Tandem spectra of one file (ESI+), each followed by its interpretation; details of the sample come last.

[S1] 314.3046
x=79.054; y=113; label=C6H7+
x=81.070; y=267; label=C6H9+
x=83.086; y=160; label=C6H11+
x=85.101; y=109; label=C6H13+
x=86.060; y=79; label=C4H8NO+
x=88.076; y=530; label=C4H10NO+
x=93.070; y=135; label=C7H9+
x=95.086; y=333; label=C7H11+
x=97.101; y=107; label=C7H13+
x=106.086; y=715; label=C4H12NO2+
x=107.087; y=122
x=109.101; y=252; label=C8H13+
x=117.055; y=824
x=121.101; y=191
x=123.117; y=75
x=135.117; y=162; label=C10H15+
x=255.231; y=117; label=C16H31O2+
x=268.263; y=114; label=C17H34NO+
x=278.288; y=85
x=296.294; y=1000; label=C19H38NO+
x=297.297; y=240
x=314.304; y=597; label=C19H40NO2+ (precursor)
Annotation: Likely formula C19H39NO2 ([M+H]+, ion C19H40NO2+). Eluted at 349 s.

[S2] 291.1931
x=81.070; y=78; label=C6H9+
x=85.102; y=30; label=C6H13+
x=89.060; y=84
x=91.055; y=15; label=C7H7+
x=93.071; y=31; label=C7H9+
x=95.087; y=45; label=C7H11+
x=98.097; y=14
x=105.071; y=24; label=C8H9+
x=107.070; y=84; label=C4H11O3+
x=107.086; y=16; label=C8H11+
x=109.102; y=29
x=119.087; y=27
x=121.103; y=32
x=123.118; y=26
x=141.104; y=29
x=145.103; y=15
x=149.134; y=37
x=151.113; y=16
x=237.116; y=16
x=251.166; y=14
x=275.203; y=26
x=291.193; y=1000; label=C16H28NaO3+ (precursor)
Annotation: Ion formula probably C16H28NaO3+. This ion alone may not settle the call. Eluted at 339 s.

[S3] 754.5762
x=79.055; y=75; label=C6H7+
x=81.070; y=222; label=C6H9+
x=83.086; y=85; label=C6H11+
x=85.101; y=209; label=C6H13+
x=93.070; y=122; label=C7H9+
x=95.085; y=179; label=C7H11+
x=97.101; y=80; label=C7H13+
x=107.086; y=82; label=C8H11+
x=109.101; y=116; label=C8H13+
x=119.086; y=80; label=C9H11+
x=121.101; y=123
x=184.074; y=131; label=C5H15NO4P+
x=294.319; y=72
x=337.274; y=174; label=C21H37O3+
x=339.290; y=168; label=C21H39O3+
x=363.290; y=447; label=C23H39O3+
x=364.294; y=95
x=392.291; y=142; label=C20H43NO4P+
x=437.194; y=1000
x=438.197; y=353
x=613.555; y=255; label=C41H73O3+
x=614.558; y=122
Annotation: Ion formula C43H81NO7P+; adduct and structure open. Class: Glycerophospholipids. Eluted at 331 s.

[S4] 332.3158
x=75.064; y=14
x=81.070; y=7
x=85.101; y=78; label=C6H13+
x=86.060; y=48; label=C4H8NO+
x=88.076; y=14
x=104.071; y=16
x=118.086; y=57; label=C5H12NO2+
x=122.081; y=607; label=C4H12NO3+
x=123.085; y=32
x=284.294; y=44; label=C18H38NO+
x=285.298; y=12
x=291.194; y=9
x=293.207; y=11
x=296.294; y=11
x=314.305; y=23
x=332.316; y=1000; label=C19H42NO3+ (precursor)
Annotation: Likely formula C19H41NO3 ([M+H]+, ion C19H42NO3+). Eluted at 354 s.
Possible structures for C19H41NO3 [M+H]+ (probability): CCCCCCCCCCCCCCC[N+]([O-])(CCO)CCO (in silico) 19% | something else 81%

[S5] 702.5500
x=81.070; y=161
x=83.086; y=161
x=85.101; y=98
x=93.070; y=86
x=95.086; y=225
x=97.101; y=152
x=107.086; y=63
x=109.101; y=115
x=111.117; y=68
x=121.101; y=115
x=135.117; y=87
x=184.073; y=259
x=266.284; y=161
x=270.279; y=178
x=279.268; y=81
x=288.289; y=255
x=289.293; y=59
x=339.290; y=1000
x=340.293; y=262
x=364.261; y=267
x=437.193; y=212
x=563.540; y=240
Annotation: Tentative formulas, best first: C39H76NO9+, score 0.51. Top candidate: [M+H]+ of C39H75NO9. If C39H76NO9+: assigned ions: 563.540 C37H71O3+, 339.290 C21H39O3+, 288.289 C17H38NO2+, 279.268 C19H35O+, 270.279 C17H36NO+, 266.284 C18H36N+, 135.117 C10H15+, 111.117 C8H15+, 109.101 C8H13+, 107.086 C8H11+, 97.101 C7H13+, 95.086 C7H11+, 93.070 C7H9+, 85.101 C6H13+, 83.086 C6H11+, 81.070 C6H9+. Eluted at 339 s.

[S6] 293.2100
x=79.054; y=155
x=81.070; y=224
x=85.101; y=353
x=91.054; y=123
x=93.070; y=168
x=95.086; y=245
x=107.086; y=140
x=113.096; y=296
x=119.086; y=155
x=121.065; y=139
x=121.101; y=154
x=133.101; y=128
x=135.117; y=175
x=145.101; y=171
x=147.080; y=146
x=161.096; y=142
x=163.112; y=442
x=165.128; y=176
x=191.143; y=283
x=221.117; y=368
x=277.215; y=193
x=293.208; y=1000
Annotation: Tentative formulas, best first: C18H29O3+, score 0.61. If C18H29O3+: peaks explained: 221.117 C13H17O3+, 191.143 C13H19O+, 165.128 C11H17O+, 163.112 C11H15O+, 161.096 C11H13O+, 147.080 C10H11O+, 145.101 C11H13+, 135.117 C10H15+, 133.101 C10H13+, 121.065 C8H9O+, 119.086 C9H11+, 113.096 C7H13O+, 107.086 C8H11+, 95.086 C7H11+, 93.070 C7H9+, 91.054 C7H7+, 85.101 C6H13+, 81.070 C6H9+, 79.054 C6H7+. Eluted at 358 s.

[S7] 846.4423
x=83.049; y=10
x=85.028; y=11
x=91.054; y=16
x=107.086; y=49; label=C8H11+
x=111.044; y=17
x=119.086; y=1000; label=C9H11+
x=120.089; y=96
x=129.055; y=32
x=133.065; y=23
x=135.080; y=302; label=C9H11O+
x=136.084; y=27
x=147.065; y=29
x=184.073; y=18
x=281.138; y=47; label=C15H21O5+
x=282.141; y=12
x=415.212; y=168; label=C24H31O6+
x=416.215; y=48
x=565.424; y=14
Annotation: Ion formula probably C48H64NO12+. This ion alone may not settle the call. Eluted at 326 s.

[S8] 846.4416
x=83.050; y=11
x=85.029; y=11
x=86.097; y=12
x=91.055; y=12
x=107.086; y=50; label=C8H11+
x=111.044; y=16
x=119.086; y=1000; label=C9H11+
x=120.089; y=97
x=129.054; y=25
x=133.065; y=24
x=135.080; y=295; label=C9H11O+
x=136.084; y=30
x=147.065; y=24
x=184.073; y=55
x=281.138; y=54; label=C15H21O5+
x=282.146; y=11
x=295.122; y=12
x=415.212; y=164; label=C24H31O6+
x=416.215; y=51
x=447.356; y=11
x=565.433; y=13
Annotation: Ion formula probably C48H64NO12+. This ion alone may not settle the call. Eluted at 343 s.

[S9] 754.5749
x=81.070; y=577; label=C6H9+
x=83.086; y=226; label=C6H11+
x=85.101; y=401; label=C6H13+
x=86.097; y=357; label=C5H12N+
x=93.070; y=243; label=C7H9+
x=95.086; y=534; label=C7H11+
x=107.086; y=213; label=C8H11+
x=109.101; y=291; label=C8H13+
x=121.101; y=234
x=146.982; y=955
x=184.073; y=533; label=C5H15NO4P+
x=337.273; y=412; label=C21H37O3+
x=339.290; y=314; label=C21H39O3+
x=363.290; y=1000; label=C23H39O3+
x=364.293; y=208
x=392.291; y=240; label=C20H43NO4P+
x=418.308; y=156; label=C22H45NO4P+
x=447.348; y=157; label=C28H47O4+
x=573.484; y=281; label=C37H65O4+
x=613.556; y=630; label=C41H73O3+
x=614.559; y=346
x=697.477; y=304
Annotation: Ion formula probably C43H81NO7P+. Class: Glycerophospholipids. Eluted at 352 s.

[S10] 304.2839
x=85.101; y=19; label=C6H13+
x=86.060; y=15; label=C4H8NO+
x=88.076; y=113; label=C4H10NO+
x=89.060; y=9
x=89.079; y=15
x=104.071; y=9
x=106.086; y=27; label=C4H12NO2+
x=107.090; y=7
x=113.059; y=5
x=116.071; y=17; label=C5H10NO2+
x=117.074; y=5
x=118.086; y=41; label=C5H12NO2+
x=122.081; y=92; label=C4H12NO3+
x=241.216; y=5
x=242.220; y=19
x=256.263; y=354; label=C16H34NO+
x=257.267; y=74
x=286.273; y=25; label=C17H36NO2+
x=287.277; y=5
x=304.284; y=1000; label=C17H38NO3+ (precursor)
Annotation: Tentatively N,N-bis(2-hydroxyethyl)tridecan-1-amine oxide, CCCCCCCCCCCCC[N+]([O-])(CCO)CCO or a related isomer (C17H37NO3, [M+H]+). Class: Organonitrogen compounds. Eluted at 326 s.
Possible structures for C17H37NO3 [M+H]+ (probability): N,N-bis(2-hydroxyethyl)tridecan-1-amine oxide, CCCCCCCCCCCCC[N+]([O-])(CCO)CCO 66% | something else 34%

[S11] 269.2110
x=79.054; y=122; label=C6H7+
x=81.070; y=350; label=C6H9+
x=83.086; y=202; label=C6H11+
x=85.101; y=237; label=C6H13+
x=93.070; y=180; label=C7H9+
x=95.086; y=703; label=C7H11+
x=97.101; y=131; label=C7H13+
x=105.034; y=218; label=C7H5O+
x=107.086; y=201; label=C8H11+
x=109.101; y=346; label=C8H13+
x=121.101; y=334
x=135.081; y=156; label=C9H11O+
x=135.117; y=227; label=C10H15+
x=151.039; y=475
x=169.054; y=107
x=169.159; y=311; label=C11H21O+
x=191.179; y=224; label=C14H23+
x=209.190; y=573; label=C14H25O+
x=210.193; y=121
x=229.086; y=858
x=251.200; y=101; label=C16H27O2+
x=269.211; y=1000; label=C16H29O3+ (precursor)
Annotation: Ion formula probably C16H29O3+. Eluted at 333 s.

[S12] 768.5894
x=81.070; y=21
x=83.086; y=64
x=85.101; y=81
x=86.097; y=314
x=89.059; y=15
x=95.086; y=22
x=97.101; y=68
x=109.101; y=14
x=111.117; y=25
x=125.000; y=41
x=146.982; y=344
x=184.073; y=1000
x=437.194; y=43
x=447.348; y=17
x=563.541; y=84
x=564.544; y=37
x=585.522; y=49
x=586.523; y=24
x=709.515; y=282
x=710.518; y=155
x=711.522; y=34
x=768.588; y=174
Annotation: Mass differences fit C3H9N to 709.515. By mass alone: 97.101 C7H13+, 86.097 C5H12N+, 85.101 C6H13+, 83.086 C6H11+. Eluted at 353 s.

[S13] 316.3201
x=81.071; y=22; label=C6H9+
x=83.086; y=20; label=C6H11+
x=85.101; y=37; label=C6H13+
x=88.076; y=106; label=C4H10NO+
x=93.071; y=7
x=95.086; y=36; label=C7H11+
x=97.102; y=9
x=102.092; y=9
x=106.086; y=256; label=C4H12NO2+
x=107.091; y=8
x=109.102; y=18; label=C8H13+
x=121.103; y=22
x=133.103; y=8
x=134.046; y=8
x=147.119; y=6
x=187.112; y=75
x=188.115; y=43
x=225.225; y=8
x=276.161; y=8
x=277.182; y=18
x=283.231; y=35
x=316.321; y=1000; label=C19H42NO2+ (precursor)
Annotation: Ion formula probably C19H42NO2+. Eluted at 345 s.
Possible structures (probability): FA 19:0, CCCCCCCCCCCCCCCCCCC(=O)O as [M+NH4]+ 26% | Methyl stearate, CCCCCCCCCCCCCCCCCC(=O)OC as [M+NH4]+ 9% | 2-[2-hydroxyethyl(pentadecyl)amino]ethanol, CCCCCCCCCCCCCCCN(CCO)CCO as [M+H]+ 7% | something else 58%

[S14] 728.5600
x=79.055; y=99; label=C6H7+
x=81.070; y=301; label=C6H9+
x=83.086; y=269; label=C6H11+
x=93.070; y=136; label=C7H9+
x=95.086; y=355; label=C7H11+
x=97.065; y=85; label=C6H9O+
x=97.101; y=184; label=C7H13+
x=107.086; y=120; label=C8H11+
x=109.101; y=188; label=C8H13+
x=111.117; y=72; label=C8H15+
x=121.101; y=147
x=123.117; y=95
x=135.117; y=124; label=C10H15+
x=294.315; y=184; label=C20H40N+
x=307.300; y=83; label=C21H39O+
x=337.273; y=1000; label=C21H37O3+
x=338.277; y=244
x=339.290; y=969; label=C21H39O3+
x=340.293; y=156
x=390.277; y=164
x=392.292; y=360
x=589.555; y=137; label=C39H73O3+
Annotation: Likely formula C41H78NO7P ([M+H]+, ion C41H79NO7P+). Class: Glycerophospholipids. Eluted at 344 s.

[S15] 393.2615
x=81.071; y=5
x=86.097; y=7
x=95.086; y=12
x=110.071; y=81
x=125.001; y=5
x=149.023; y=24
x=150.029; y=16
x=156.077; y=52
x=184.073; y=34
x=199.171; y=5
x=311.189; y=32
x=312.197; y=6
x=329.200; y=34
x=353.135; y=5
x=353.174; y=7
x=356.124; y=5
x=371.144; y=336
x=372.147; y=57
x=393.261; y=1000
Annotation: Ion formula probably C21H38NaO5+. This ion alone may not settle the call. Eluted at 352 s.

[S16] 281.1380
x=81.070; y=158; label=C6H9+
x=83.049; y=106; label=C5H7O+
x=83.086; y=133; label=C6H11+
x=85.029; y=96; label=C4H5O2+
x=93.070; y=83; label=C7H9+
x=95.086; y=235; label=C7H11+
x=97.101; y=106; label=C7H13+
x=107.086; y=575; label=C8H11+
x=109.101; y=141; label=C8H13+
x=111.044; y=71; label=C6H7O2+
x=119.085; y=115; label=C9H11+
x=121.101; y=77
x=123.117; y=83
x=129.055; y=103; label=C6H9O3+
x=133.065; y=550; label=C9H9O+
x=134.069; y=71
x=135.080; y=1000; label=C9H11O+
x=135.117; y=71; label=C10H15+
x=136.084; y=123
x=149.133; y=87; label=C11H17+
x=205.196; y=95
x=223.206; y=68
Annotation: Ion formula probably C15H21O5+. Eluted at 341 s.

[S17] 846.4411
x=83.049; y=12
x=85.028; y=14
x=91.054; y=15
x=107.085; y=52; label=C8H11+
x=111.044; y=19
x=119.086; y=1000; label=C9H11+
x=120.089; y=102
x=129.055; y=26
x=133.065; y=41; label=C9H9O+
x=135.080; y=303; label=C9H11O+
x=136.084; y=27
x=147.065; y=28
x=184.073; y=17
x=281.138; y=64; label=C15H21O5+
x=282.141; y=10
x=415.211; y=125; label=C24H31O6+
x=416.215; y=39
x=565.424; y=13
Annotation: Ion formula probably C48H64NO12+. This ion alone may not settle the call. Eluted at 332 s.

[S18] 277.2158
x=79.054; y=136; label=C6H7+
x=81.070; y=469; label=C6H9+
x=83.086; y=147; label=C6H11+
x=93.070; y=362; label=C7H9+
x=95.086; y=504; label=C7H11+
x=107.086; y=222; label=C8H11+
x=109.101; y=279; label=C8H13+
x=119.085; y=131; label=C9H11+
x=121.101; y=476
x=123.117; y=112
x=133.101; y=164; label=C10H13+
x=135.117; y=532; label=C10H15+
x=147.117; y=110; label=C11H15+
x=149.025; y=122
x=149.132; y=272; label=C11H17+
x=163.148; y=167; label=C12H19+
x=177.127; y=222
x=181.125; y=125
x=195.138; y=316
x=223.075; y=128
x=235.169; y=130
x=277.216; y=1000; label=C16H30NaO2+ (precursor)
Annotation: Ion formula probably C16H30NaO2+. This ion alone may not settle the call. Eluted at 355 s.

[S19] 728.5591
x=79.054; y=94; label=C6H7+
x=81.070; y=324; label=C6H9+
x=83.086; y=249; label=C6H11+
x=93.070; y=135; label=C7H9+
x=95.086; y=358; label=C7H11+
x=97.066; y=82; label=C6H9O+
x=97.101; y=225; label=C7H13+
x=107.087; y=98; label=C8H11+
x=109.101; y=181; label=C8H13+
x=111.117; y=83; label=C8H15+
x=121.101; y=156
x=123.117; y=110
x=135.118; y=135
x=294.315; y=167; label=C20H40N+
x=307.300; y=88; label=C21H39O+
x=337.273; y=1000; label=C21H37O3+
x=338.276; y=270
x=339.289; y=929; label=C21H39O3+
x=340.293; y=163
x=390.277; y=190
x=392.292; y=366
x=589.556; y=177; label=C39H73O3+
Annotation: Likely formula C41H78NO7P ([M+H]+, ion C41H79NO7P+). Class: Glycerophospholipids. Eluted at 356 s.

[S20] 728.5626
x=79.055; y=88; label=C6H7+
x=81.070; y=345; label=C6H9+
x=83.086; y=247; label=C6H11+
x=93.070; y=134; label=C7H9+
x=95.086; y=416; label=C7H11+
x=97.065; y=115; label=C6H9O+
x=97.101; y=229; label=C7H13+
x=107.087; y=109
x=109.101; y=182; label=C8H13+
x=121.101; y=121
x=123.117; y=88
x=135.117; y=142; label=C10H15+
x=294.315; y=166; label=C20H40N+
x=315.190; y=116
x=316.289; y=87
x=337.273; y=950; label=C21H37O3+
x=338.277; y=239
x=339.290; y=1000; label=C21H39O3+
x=340.293; y=154
x=390.276; y=150; label=C20H41NO4P+
x=392.293; y=344
x=589.557; y=185; label=C39H73O3+
Annotation: Ion formula probably C41H79NO7P+. A better scan would help confirm this. Eluted at 338 s.

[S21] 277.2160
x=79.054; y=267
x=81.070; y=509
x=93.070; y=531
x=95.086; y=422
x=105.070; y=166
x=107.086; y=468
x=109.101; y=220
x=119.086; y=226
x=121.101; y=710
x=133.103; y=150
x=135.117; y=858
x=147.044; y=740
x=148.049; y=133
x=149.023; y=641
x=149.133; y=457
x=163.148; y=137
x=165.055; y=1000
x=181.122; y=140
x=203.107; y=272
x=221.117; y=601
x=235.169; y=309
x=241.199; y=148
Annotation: Mass differences fit C3H6 to 235.169. By mass alone: 163.148 C12H19+, 149.133 C11H17+, 135.117 C10H15+, 119.086 C9H11+, 109.101 C8H13+, 107.086 C8H11+, 105.070 C8H9+, 95.086 C7H11+, 93.070 C7H9+, 81.070 C6H9+, 79.054 C6H7+. Eluted at 341 s.

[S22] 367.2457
x=81.071; y=18; label=C6H9+
x=83.086; y=19; label=C6H11+
x=84.045; y=6
x=85.029; y=6; label=C4H5O2+
x=93.071; y=14; label=C7H9+
x=95.086; y=19; label=C7H11+
x=107.086; y=16; label=C8H11+
x=109.102; y=7; label=C8H13+
x=119.087; y=13
x=121.102; y=13
x=129.067; y=19
x=130.050; y=39
x=133.102; y=13; label=C10H13+
x=135.118; y=7; label=C10H15+
x=147.078; y=14; label=C8H12NaO+
x=147.119; y=8
x=149.134; y=14
x=325.257; y=8
x=351.259; y=8
x=367.246; y=1000; label=C19H36NaO5+ (precursor)
Annotation: Ion formula probably C19H36NaO5+. A better scan would help confirm this. Eluted at 337 s.

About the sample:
The study covers: Homo sapiens, Propionibacterium acnes
Mass spectrometer: Q Exactive
Preparation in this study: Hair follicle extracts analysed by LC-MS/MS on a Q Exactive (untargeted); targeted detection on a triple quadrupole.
Study: hair follicles propimycin detection
